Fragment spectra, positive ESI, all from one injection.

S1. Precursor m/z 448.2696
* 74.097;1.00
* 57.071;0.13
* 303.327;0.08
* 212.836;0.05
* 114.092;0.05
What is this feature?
Candidate ion formulas, none certain: C25H38NO6+ (score 0.73, explains 76%). Assuming C25H38NO6+: assigned ions: 114.092 C6H12NO+, 74.097 C4H12N+, 57.071 C4H9+. Eluted at 8.0 min.

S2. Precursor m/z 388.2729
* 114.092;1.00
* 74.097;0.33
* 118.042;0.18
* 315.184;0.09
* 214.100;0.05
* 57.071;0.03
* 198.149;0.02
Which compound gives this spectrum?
Low-mass fragments fit 114.092 C6H12NO+, 74.097 C4H12N+. Eluted at 8.0 min.

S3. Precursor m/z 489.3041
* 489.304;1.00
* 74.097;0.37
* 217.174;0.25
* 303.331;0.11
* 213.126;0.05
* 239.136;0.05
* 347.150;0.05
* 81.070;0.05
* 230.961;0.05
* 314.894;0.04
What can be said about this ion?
Ion formula C23H46NaO9+; adduct and structure open. Another ion of the same compound would help confirm this. Eluted at 8.0 min.

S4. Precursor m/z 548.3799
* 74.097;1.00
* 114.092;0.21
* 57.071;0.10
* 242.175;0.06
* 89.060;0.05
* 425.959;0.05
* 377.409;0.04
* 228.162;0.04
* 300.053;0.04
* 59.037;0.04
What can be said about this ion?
Tentative composition C28H54NO9+. Estimated probability 0.81. Eluted at 8.0 min.
Peak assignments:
- m/z 57.071 C4H9+
- m/z 89.060 C4H9O2+

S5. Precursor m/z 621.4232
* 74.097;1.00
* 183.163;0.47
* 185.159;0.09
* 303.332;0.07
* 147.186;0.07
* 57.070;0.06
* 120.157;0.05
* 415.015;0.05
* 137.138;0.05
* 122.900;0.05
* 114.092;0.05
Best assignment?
Low-mass fragments fit 74.097 C4H12N+, 57.070 C4H9+. Eluted at 8.0 min.

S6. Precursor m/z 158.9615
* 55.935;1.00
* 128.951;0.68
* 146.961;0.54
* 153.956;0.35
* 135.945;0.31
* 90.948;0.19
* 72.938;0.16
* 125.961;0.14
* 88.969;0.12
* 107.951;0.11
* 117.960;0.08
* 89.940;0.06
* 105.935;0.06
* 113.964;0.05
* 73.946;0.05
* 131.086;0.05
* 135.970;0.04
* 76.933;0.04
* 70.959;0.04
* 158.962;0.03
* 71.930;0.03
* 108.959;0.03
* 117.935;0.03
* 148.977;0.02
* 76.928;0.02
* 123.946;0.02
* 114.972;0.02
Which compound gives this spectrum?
Likely inorganic or metal-containing ion. Estimated probability 0.80. Eluted at 8.0 min.

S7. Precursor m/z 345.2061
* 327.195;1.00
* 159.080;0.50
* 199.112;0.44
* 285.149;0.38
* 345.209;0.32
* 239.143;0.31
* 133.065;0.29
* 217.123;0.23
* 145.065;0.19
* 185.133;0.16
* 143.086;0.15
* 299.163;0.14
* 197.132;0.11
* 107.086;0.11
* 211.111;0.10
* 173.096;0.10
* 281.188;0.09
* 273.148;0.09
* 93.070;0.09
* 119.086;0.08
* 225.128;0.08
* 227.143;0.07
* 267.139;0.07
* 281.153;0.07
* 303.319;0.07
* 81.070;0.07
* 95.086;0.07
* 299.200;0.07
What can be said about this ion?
Ion C21H29O4+, likely [M+H]+ of C21H28O4; structure open. Estimated probability 0.73. Eluted at 8.0 min.
Peak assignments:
- m/z 81.070 C6H9+
- m/z 93.070 C7H9+
- m/z 95.086 C7H11+
- m/z 107.086 C8H11+
- m/z 119.086 C9H11+
- m/z 133.065 C9H9O+
- m/z 143.086 C11H11+
- m/z 145.065 C10H9O+
- m/z 159.080 C11H11O+
- m/z 173.096 C12H13O+
- m/z 185.133 C14H17+
- m/z 197.132 C15H17+
- m/z 199.112 C14H15O+
- m/z 217.123 C14H17O2+
- m/z 225.128 C16H17O+
- m/z 227.143 C16H19O+
- m/z 239.143 C17H19O+
- m/z 267.139 C18H19O2+
- m/z 285.149 C18H21O3+
- m/z 327.195 C21H27O3+
- m/z 345.209 C21H29O4+ precursor
Structure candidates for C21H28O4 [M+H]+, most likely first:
- Methyl 15-hydroxy-7-oxodehydroabietate, COC(=O)C1(C)CCCC2(C)c3ccc(C(C)(C)O)cc3C(=O)CC12 0.08
- CC(C)c1cc2c(cc1C(=O)O)C1(C)CCCC(C)(C(=O)O)C1CC2 0.07
- CC12CCC3c4ccc(O)cc4CCC3C1C(CCC(=O)O)CC2O 0.04
- CCC(C)(O)c1ccc2c(c1)C(=O)CC1C(C)(C(=O)O)CCCC21C (in silico) 0.03
- not listed 0.78

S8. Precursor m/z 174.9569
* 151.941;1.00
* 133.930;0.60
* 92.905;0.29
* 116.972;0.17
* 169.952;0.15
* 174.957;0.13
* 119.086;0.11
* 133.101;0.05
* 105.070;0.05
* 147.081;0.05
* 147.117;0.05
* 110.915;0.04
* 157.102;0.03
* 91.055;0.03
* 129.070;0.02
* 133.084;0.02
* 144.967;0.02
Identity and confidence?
Likely inorganic or metal-containing ion. Estimated probability 0.80. Eluted at 8.0 min.

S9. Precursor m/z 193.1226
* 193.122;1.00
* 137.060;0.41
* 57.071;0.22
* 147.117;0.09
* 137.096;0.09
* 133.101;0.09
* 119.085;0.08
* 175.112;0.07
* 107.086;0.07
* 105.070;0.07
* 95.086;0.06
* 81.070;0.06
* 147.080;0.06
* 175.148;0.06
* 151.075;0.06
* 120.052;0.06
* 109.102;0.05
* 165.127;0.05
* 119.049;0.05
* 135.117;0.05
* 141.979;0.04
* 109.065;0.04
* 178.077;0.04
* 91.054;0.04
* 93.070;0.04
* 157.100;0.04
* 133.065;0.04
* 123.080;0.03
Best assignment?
Ion C12H17O2+, likely [M+H]+ of C12H16O2; structure open. Estimated probability 0.74. Eluted at 8.0 min.
Peak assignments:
- m/z 57.071 C4H9+
- m/z 81.070 C6H9+
- m/z 91.054 C7H7+
- m/z 93.070 C7H9+
- m/z 95.086 C7H11+
- m/z 105.070 C8H9+
- m/z 107.086 C8H11+
- m/z 109.065 C7H9O+
- m/z 109.102 C8H13+
- m/z 119.049 C8H7O+
- m/z 119.085 C9H11+
- m/z 123.080 C8H11O+
- m/z 133.065 C9H9O+
- m/z 133.101 C10H13+
- m/z 135.117 C10H15+
- m/z 137.060 C8H9O2+
- m/z 137.096 C9H13O+
- m/z 147.080 C10H11O+
- m/z 147.117 C11H15+
- m/z 165.127 C11H17O+
- m/z 175.112 C12H15O+
- m/z 193.122 C12H17O2+ precursor

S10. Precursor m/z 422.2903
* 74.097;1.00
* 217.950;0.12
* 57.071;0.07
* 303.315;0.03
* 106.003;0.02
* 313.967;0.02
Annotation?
Tentative composition C24H40NO5+. This scan alone may not settle the call. Estimated probability 0.87. Eluted at 8.1 min.
Peak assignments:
- m/z 57.071 C4H9+
- m/z 74.097 C4H12N+

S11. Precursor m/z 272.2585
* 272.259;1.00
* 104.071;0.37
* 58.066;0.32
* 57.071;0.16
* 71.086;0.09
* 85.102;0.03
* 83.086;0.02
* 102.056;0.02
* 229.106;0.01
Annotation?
[M+H]+ of C16H33NO2; probably 2-(Dodecyldimethylammonio)acetate, CCCCCCCCCCCC[N+](C)(C)CC(=O)[O-] or a near isomer. Estimated probability 0.82. Eluted at 8.1 min.
Peak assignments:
- m/z 57.071 C4H9+
- m/z 58.066 C3H8N+
- m/z 71.086 C5H11+
- m/z 83.086 C6H11+
- m/z 85.102 C6H13+
- m/z 102.056 C4H8NO2+
- m/z 104.071 C4H10NO2+
- m/z 272.259 C16H34NO2+ precursor
Structure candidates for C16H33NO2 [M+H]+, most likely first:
- 2-(Dodecyldimethylammonio)acetate, CCCCCCCCCCCC[N+](C)(C)CC(=O)[O-] 0.82
- not listed 0.18

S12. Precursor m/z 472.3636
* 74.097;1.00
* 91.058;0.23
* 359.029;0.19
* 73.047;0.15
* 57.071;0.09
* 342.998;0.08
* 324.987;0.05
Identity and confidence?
Low-mass fragments fit 74.097 C4H12N+. Candidate ion formulas, none certain: C26H50NO6+ (score 0.30, explains 31%). Eluted at 8.1 min.

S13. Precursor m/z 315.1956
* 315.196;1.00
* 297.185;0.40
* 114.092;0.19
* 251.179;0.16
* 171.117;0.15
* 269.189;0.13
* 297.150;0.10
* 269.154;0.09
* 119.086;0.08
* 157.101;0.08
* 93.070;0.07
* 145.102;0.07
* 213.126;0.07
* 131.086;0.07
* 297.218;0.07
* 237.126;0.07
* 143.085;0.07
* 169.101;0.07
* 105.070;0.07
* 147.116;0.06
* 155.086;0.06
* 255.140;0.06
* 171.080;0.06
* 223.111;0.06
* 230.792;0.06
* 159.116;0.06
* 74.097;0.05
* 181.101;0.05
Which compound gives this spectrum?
Ion formula C20H27O3+; adduct and structure open. Eluted at 8.1 min.

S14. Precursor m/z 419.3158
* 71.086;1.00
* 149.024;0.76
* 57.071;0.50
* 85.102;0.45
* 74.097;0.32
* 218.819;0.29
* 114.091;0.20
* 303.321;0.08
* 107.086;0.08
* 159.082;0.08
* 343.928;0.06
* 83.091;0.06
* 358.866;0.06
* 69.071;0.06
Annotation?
Tentatively Diisononyl phthalate, CC(C)CCCCCCOC(=O)c1ccccc1C(=O)OCCCCCCC(C)C or a related isomer (C26H42O4, [M+H]+). Estimated probability 0.58. Eluted at 8.1 min.
Peak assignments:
- m/z 57.071 C4H9+
- m/z 69.071 C5H9+
- m/z 71.086 C5H11+
- m/z 85.102 C6H13+
- m/z 107.086 C8H11+
- m/z 149.024 C8H5O3+
Structure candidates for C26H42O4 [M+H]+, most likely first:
- Diisononyl phthalate, CC(C)CCCCCCOC(=O)c1ccccc1C(=O)OCCCCCCC(C)C 0.58
- Bis(3,5,5-trimethylhexyl) phthalate, CC(CCOC(=O)c1ccccc1C(=O)OCCC(C)CC(C)(C)C)CC(C)(C)C 0.04
- not listed 0.38

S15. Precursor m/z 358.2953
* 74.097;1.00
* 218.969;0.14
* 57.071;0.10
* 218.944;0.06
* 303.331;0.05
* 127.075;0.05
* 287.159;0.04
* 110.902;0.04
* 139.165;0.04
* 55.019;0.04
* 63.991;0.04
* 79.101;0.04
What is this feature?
Tentative composition C20H40NO4+. This scan alone may not settle the call. Estimated probability 0.89. Eluted at 8.1 min.
Peak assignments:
- m/z 57.071 C4H9+
- m/z 74.097 C4H12N+
- m/z 127.075 C7H11O2+

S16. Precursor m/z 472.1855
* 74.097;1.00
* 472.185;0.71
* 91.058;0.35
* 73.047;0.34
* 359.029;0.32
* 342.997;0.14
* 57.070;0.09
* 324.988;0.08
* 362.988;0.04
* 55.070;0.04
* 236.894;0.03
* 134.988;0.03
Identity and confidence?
Likely metal adduct ion. Estimated probability 0.95. Eluted at 8.1 min.

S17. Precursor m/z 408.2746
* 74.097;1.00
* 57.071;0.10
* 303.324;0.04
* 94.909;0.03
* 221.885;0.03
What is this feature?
Ion formula C23H38NO5+; adduct and structure open. This scan alone may not settle the call. Estimated probability 0.91. Eluted at 8.1 min.
Peak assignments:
- m/z 57.071 C4H9+
- m/z 74.097 C4H12N+
Structure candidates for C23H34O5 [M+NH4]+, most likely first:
- Mevastatin, CCC(C)C(=O)OC1CCC=C2C=CC(C)C(CCC3CC(O)CC(=O)O3)C21 0.14
- not listed 0.86

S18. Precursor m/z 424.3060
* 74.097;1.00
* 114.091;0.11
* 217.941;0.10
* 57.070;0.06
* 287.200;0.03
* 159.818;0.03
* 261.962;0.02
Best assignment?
Tentative composition C24H42NO5+. Estimated probability 0.72. Eluted at 8.2 min.
Peak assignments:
- m/z 57.070 C4H9+
- m/z 74.097 C4H12N+
- m/z 114.091 C6H12NO+

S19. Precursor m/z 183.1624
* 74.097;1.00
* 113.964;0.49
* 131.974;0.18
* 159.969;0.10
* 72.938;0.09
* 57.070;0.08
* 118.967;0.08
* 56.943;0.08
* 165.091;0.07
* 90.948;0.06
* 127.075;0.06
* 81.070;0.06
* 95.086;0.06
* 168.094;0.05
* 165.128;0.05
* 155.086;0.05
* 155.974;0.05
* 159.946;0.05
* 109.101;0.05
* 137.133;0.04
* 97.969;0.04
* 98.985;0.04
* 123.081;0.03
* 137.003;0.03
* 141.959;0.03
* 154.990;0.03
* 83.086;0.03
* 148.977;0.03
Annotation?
Low-mass fragments fit 74.097 C4H12N+. Eluted at 8.2 min.

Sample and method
Source given for the study: environmental samples
MS platform: Q Exactive HF
Preparation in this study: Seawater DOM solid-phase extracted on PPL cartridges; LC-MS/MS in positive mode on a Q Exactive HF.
This injection: extract: PPL solid-phase extraction; setting: incubation experiment E1; method: LC-MS/MS positive mode, Q Exactive HF; material: seawater dissolved organic matter
Dataset: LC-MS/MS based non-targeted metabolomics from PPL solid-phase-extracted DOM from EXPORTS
Tags: DOM, LC-MS/MS
Accession: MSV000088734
